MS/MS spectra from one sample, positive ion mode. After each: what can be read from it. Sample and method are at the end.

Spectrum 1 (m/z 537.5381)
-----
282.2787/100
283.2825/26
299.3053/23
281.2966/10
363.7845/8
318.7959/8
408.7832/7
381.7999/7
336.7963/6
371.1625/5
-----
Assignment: [M+H]+ of C34H68N2O2; a weak lead is N-[2-(hexadecanoylamino)ethyl]hexadecanamide, CCCCCCCCCCCCCCCC(=O)NCCNC(=O)CCCCCCCCCCCCCCC or something close to it. Class: Fatty Acyls. RT 611 s.
Possible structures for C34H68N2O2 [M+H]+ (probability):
0.69 N-[2-(hexadecanoylamino)ethyl]hexadecanamide, CCCCCCCCCCCCCCCC(=O)NCCNC(=O)CCCCCCCCCCCCCCC
0.31 something else
Peaks:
282.2787 C18H36NO+
299.3053 C18H39N2O+

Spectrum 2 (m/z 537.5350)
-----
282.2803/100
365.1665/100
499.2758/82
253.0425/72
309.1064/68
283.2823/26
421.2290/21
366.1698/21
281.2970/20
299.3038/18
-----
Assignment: [M+H]+ of C34H68N2O2; probably N-[2-(hexadecanoylamino)ethyl]hexadecanamide, CCCCCCCCCCCCCCCC(=O)NCCNC(=O)CCCCCCCCCCCCCCC or a near isomer. Some main peaks are unassigned, so the spectrum may be mixed. RT 587 s.

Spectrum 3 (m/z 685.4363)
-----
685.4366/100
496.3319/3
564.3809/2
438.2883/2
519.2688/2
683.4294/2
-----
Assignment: Composition C42H63NaO4P+; not identified further. Another ion of the same compound would help confirm this. RT 682 s.

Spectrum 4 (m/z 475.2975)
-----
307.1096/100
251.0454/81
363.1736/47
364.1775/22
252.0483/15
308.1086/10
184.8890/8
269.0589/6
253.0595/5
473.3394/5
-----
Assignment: Ion C28H44O4P+, likely [M+H]+ of C28H43O4P; structure open. RT 505 s.

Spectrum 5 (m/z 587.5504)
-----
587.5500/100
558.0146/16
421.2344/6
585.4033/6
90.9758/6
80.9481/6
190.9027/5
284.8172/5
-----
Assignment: Reads as inorganic or metal-containing ion. A better scan would help confirm this. RT 630 s.

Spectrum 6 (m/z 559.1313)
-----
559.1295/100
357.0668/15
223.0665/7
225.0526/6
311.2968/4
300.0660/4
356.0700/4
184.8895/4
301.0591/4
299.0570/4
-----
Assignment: Reads as siloxane background ion. A better scan would help confirm this. RT 510 s.

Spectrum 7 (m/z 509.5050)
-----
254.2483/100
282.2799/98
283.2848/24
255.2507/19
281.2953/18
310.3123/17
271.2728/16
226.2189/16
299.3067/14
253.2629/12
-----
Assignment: [M+H]+ of C32H64N2O2; a weak lead is N-[2-(tetradecanoylamino)ethyl]hexadecanamide, CCCCCCCCCCCCCCCC(=O)NCCNC(=O)CCCCCCCCCCCCC or something close to it. Class: Fatty Acyls. RT 641 s.
Possible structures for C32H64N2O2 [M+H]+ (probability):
0.50 N-[2-(tetradecanoylamino)ethyl]hexadecanamide, CCCCCCCCCCCCCCCC(=O)NCCNC(=O)CCCCCCCCCCCCC
0.50 something else
Peaks:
253.2629 C16H33N2+
254.2483 C16H32NO+
281.2953 C18H37N2+
282.2799 C18H36NO+
299.3067 C18H39N2O+

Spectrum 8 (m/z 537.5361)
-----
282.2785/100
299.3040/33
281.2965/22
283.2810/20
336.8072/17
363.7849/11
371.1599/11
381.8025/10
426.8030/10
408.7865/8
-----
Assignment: [M+H]+ of C34H68N2O2; a weak lead is N-[2-(hexadecanoylamino)ethyl]hexadecanamide, CCCCCCCCCCCCCCCC(=O)NCCNC(=O)CCCCCCCCCCCCCCC or something close to it. RT 640 s.

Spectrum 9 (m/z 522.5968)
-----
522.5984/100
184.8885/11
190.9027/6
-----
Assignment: Composition C36H76N+; not identified further. A better scan would help confirm this. RT 574 s.

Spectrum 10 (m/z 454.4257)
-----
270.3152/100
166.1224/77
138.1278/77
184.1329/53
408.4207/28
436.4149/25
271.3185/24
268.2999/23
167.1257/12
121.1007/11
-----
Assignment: [M+H]+ of C28H55NO3; a weak lead is 10-(octadecylamino)-10-oxodecanoic acid, CCCCCCCCCCCCCCCCCCNC(=O)CCCCCCCCC(=O)O or something close to it. Class: Fatty Acyls. RT 554 s.
Possible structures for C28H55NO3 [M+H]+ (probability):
0.69 10-(octadecylamino)-10-oxodecanoic acid, CCCCCCCCCCCCCCCCCCNC(=O)CCCCCCCCC(=O)O
0.31 something else
Peaks:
121.1007 C9H13+
138.1278 C9H16N+
166.1224 C10H16NO+
184.1329 C10H18NO2+
268.2999 C18H38N+ (C10H18O3 lost)
270.3152 C18H40N+ (C10H16O3 lost)
408.4207 C27H54NO+ (CH2O2 lost)
436.4149 C28H54NO2+ (H2O lost)

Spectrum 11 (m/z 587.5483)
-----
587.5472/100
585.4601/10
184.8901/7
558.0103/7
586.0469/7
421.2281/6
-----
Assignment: Composition C36H72N2NaO2+; not identified further. Another ion of the same compound would help confirm this. RT 592 s.

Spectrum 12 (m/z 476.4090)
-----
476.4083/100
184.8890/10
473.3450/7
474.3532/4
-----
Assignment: Composition C28H55NNaO3+; not identified further. Another ion of the same compound would help confirm this. RT 555 s.

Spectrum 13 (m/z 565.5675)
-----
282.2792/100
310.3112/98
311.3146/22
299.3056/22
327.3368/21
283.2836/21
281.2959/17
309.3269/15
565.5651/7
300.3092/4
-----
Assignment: [M+H]+ of C36H72N2O2; probably N-[2-(hexadecanoylamino)ethyl]octadecanamide, CCCCCCCCCCCCCCCCCC(=O)NCCNC(=O)CCCCCCCCCCCCCCC or a near isomer. Class: Fatty Acyls. RT 600 s.
Possible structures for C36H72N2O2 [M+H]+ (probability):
0.73 N-[2-(hexadecanoylamino)ethyl]octadecanamide, CCCCCCCCCCCCCCCCCC(=O)NCCNC(=O)CCCCCCCCCCCCCCC
0.27 something else
Peaks:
281.2959 C18H37N2+
282.2792 C18H36NO+
299.3056 C18H39N2O+
309.3269 C20H41N2+
310.3112 C20H40NO+
327.3368 C20H43N2O+
565.5651 C36H73N2O2+ (precursor)

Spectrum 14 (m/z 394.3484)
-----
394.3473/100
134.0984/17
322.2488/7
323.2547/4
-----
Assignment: Composition C28H44N+; not identified further. A better scan would help confirm this. RT 596 s.

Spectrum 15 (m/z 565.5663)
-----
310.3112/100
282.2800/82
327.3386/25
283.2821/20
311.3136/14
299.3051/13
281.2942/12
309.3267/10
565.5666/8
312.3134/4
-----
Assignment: [M+H]+ of C36H72N2O2; probably N-[2-(hexadecanoylamino)ethyl]octadecanamide, CCCCCCCCCCCCCCCCCC(=O)NCCNC(=O)CCCCCCCCCCCCCCC or a near isomer. Class: Fatty Acyls. RT 631 s.
Possible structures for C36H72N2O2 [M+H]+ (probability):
0.73 N-[2-(hexadecanoylamino)ethyl]octadecanamide, CCCCCCCCCCCCCCCCCC(=O)NCCNC(=O)CCCCCCCCCCCCCCC
0.27 something else
Peaks:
281.2942 C18H37N2+
282.2800 C18H36NO+
299.3051 C18H39N2O+
309.3267 C20H41N2+
310.3112 C20H40NO+
565.5666 C36H73N2O2+ (precursor)

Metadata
Sample origin: Acinonyx jubatus
MS platform: maXis
Preparation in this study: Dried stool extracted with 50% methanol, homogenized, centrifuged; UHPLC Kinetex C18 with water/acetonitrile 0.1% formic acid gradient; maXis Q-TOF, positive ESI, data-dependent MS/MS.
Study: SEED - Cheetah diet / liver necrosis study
